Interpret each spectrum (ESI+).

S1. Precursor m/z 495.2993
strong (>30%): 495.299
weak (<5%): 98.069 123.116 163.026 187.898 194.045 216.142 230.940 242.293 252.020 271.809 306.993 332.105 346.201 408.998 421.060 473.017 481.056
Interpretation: The ion is C29H45NaO3P+. This ion alone may not settle the call. Retention 581 s.

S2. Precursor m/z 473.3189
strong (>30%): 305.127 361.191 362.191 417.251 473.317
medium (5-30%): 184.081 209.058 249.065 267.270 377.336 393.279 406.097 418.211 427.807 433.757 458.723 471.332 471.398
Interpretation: The ion is C29H46O3P+. This scan alone may not settle the call. Retention 583 s.

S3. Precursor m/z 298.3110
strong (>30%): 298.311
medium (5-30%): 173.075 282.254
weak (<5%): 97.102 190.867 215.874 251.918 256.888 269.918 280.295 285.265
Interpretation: Best ion formula, uncertain: C19H40NO+. Retention 591 s.

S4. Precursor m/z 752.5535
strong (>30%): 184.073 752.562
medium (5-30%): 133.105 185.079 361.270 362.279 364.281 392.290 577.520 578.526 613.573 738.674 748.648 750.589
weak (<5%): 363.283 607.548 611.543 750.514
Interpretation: Best ion formula, uncertain: C43H79NO7P+. Retention 606 s.
Peak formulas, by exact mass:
184.073: C5H15NO4P+
185.079: C9H13O4+
361.270: C23H37O3+
362.279: C19H41NO3P+
752.562: C43H79NO7P+ precursor

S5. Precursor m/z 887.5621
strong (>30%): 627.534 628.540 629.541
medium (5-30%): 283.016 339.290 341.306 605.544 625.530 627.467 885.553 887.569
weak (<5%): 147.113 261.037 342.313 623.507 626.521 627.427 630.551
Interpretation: Tentatively the lipid PI 38:4 (C47H83O13P, [M+H]+). Confidence 0.59. Retention 623 s.
Peak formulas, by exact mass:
283.016: C15H8O4P+
339.290: C21H39O3+
341.306: C21H41O3+
605.544: C39H73O4+
627.534: C41H71O4+
887.569: C47H84O13P+ precursor

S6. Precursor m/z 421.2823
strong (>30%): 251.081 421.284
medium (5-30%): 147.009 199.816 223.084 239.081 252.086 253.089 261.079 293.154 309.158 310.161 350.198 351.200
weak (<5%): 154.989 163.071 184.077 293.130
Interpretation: C27H37N2O2+; most likely C27H36N2O2 as [M+H]+. No structure assigned. This scan alone may not settle the call. Confidence 0.77. Retention 623 s.
Peak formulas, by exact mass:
239.081: C14H11N2O2+
251.081: C15H11N2O2+
293.154: C20H21O2+
309.158: C19H21N2O2+
350.198: C22H26N2O2+•
421.284: C27H37N2O2+ precursor
Chance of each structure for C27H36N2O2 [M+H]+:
31% 1-(2-ethylhexylamino)-4-(pentylamino)anthracene-9,10-dione, CCCCCNc1ccc(NCC(CC)CCCC)c2c1C(=O)c1ccccc1C2=O
11% CCCCC(CC)CNc1ccc(NCCC(C)C)c2c1C(=O)c1ccccc1C2=O
58% not listed

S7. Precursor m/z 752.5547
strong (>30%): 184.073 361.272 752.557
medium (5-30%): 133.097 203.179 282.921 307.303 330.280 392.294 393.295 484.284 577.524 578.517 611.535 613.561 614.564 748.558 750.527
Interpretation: Best ion formula, uncertain: C43H79NO7P+. Confidence 0.84. Retention 638 s.
Peak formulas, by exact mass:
184.073: C5H15NO4P+
203.179: C15H23+
330.280: C22H36NO+
361.272: C23H37O3+
484.284: C25H43NO6P+
611.535: C41H71O3+
752.557: C43H79NO7P+ precursor

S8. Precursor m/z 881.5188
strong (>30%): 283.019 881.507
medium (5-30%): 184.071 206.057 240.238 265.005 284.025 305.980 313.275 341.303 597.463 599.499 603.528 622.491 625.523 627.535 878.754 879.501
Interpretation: Tentatively the lipid PI 36:4 (C45H79O13P, [M+Na]+). This ion alone may not settle the call. Confidence 0.58. Retention 658 s.
Peak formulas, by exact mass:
184.071: C9H12O4+•
313.275: C19H37O3+
341.303: C21H41O3+
881.507: C45H79NaO13P+ precursor

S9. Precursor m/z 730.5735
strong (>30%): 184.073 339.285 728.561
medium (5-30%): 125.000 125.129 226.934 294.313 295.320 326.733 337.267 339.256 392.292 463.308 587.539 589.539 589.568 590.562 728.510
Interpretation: Best ion formula, uncertain: C41H81NO7P+. Confidence 0.83. Retention 710 s.
Peak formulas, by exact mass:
125.000: C2H6O4P+
184.073: C5H15NO4P+
294.313: C20H40N+
339.256: C23H33NO+•
587.539: C39H71O3+
589.568: C36H78O3P+
590.562: C35H77NO3P+

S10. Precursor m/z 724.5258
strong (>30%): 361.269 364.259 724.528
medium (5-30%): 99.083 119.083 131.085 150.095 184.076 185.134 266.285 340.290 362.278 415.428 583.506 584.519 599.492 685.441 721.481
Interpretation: The ion is C41H75NO7P+. Retention 720 s.

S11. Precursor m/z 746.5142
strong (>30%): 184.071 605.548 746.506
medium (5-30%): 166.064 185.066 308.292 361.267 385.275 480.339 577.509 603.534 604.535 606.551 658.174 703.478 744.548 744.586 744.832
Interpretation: Best ion formula, uncertain: C43H73NO7P+. This scan alone may not settle the call. Confidence 0.72. Retention 731 s.
Peak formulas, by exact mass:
166.064: C12H8N+
184.071: C5H15NO4P+
308.292: C20H38NO+
603.534: C39H71O4+
746.506: C43H73NO7P+ precursor

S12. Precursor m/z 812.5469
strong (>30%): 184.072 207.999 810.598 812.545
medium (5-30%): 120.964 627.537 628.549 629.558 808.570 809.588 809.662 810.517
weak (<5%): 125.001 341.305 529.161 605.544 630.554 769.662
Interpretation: C44H79NO10P+; most likely C44H78NO10P as [M+H]+. No structure assigned. Class: Glycerophospholipids. Confidence 0.75. Retention 757 s.
Peak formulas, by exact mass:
184.072: C5H15NO4P+
207.999: C5H7NO6P+
341.305: C21H41O3+
628.549: C37H74NO6+
812.545: C44H79NO10P+ precursor

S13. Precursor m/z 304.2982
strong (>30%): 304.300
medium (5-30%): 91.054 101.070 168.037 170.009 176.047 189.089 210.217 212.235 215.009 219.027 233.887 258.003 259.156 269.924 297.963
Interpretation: The ion is C21H38N+. Retention 814 s.

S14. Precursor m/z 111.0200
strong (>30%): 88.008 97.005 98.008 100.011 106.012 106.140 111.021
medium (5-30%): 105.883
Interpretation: The ion is C2H8O3P+. This scan alone may not settle the call. Retention 839 s.

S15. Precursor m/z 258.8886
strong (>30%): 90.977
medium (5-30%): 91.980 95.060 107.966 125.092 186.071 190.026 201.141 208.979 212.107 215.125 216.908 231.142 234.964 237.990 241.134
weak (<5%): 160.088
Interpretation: Probably not a sample metabolite as such: salt cluster ion, CH5O4Cl2Na3K+. This scan alone may not settle the call. Confidence 0.93. Retention 855 s.

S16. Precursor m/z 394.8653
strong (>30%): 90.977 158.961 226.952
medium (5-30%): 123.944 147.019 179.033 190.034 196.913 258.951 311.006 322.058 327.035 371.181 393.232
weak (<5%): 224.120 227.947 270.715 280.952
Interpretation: Likely inorganic or metal-containing ion. Confidence 0.80. Retention 863 s.

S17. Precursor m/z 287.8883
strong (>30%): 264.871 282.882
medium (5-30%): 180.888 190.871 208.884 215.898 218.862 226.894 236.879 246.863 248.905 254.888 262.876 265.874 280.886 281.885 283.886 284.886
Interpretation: Likely inorganic or metal-containing ion. Confidence 0.80. Retention 898 s.

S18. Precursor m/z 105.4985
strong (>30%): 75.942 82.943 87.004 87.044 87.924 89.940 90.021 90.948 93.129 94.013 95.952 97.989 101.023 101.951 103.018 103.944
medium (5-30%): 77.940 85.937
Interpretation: No confident formula. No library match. Retention 898 s.

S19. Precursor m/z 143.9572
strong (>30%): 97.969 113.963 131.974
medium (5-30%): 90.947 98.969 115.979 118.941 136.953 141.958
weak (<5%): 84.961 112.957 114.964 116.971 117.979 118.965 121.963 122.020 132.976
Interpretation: Likely inorganic or metal-containing ion. Confidence 0.80. Retention 898 s.

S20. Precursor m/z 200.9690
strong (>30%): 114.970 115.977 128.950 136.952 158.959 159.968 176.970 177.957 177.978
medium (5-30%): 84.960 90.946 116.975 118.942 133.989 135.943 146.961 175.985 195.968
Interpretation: Likely inorganic or metal-containing ion. Confidence 0.80. Retention 901 s.

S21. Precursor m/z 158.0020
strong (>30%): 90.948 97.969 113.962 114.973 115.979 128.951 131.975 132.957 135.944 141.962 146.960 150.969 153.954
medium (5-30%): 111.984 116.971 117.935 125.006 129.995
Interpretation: Likely inorganic or metal-containing ion. Confidence 0.80. Retention 901 s.

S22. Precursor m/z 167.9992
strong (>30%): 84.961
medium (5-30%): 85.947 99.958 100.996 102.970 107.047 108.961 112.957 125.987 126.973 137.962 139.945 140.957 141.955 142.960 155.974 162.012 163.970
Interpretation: Likely inorganic or metal-containing ion. This scan alone may not settle the call. Confidence 0.76. Retention 902 s.

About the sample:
MS platform: maXis
Run type: pooled QC
Title: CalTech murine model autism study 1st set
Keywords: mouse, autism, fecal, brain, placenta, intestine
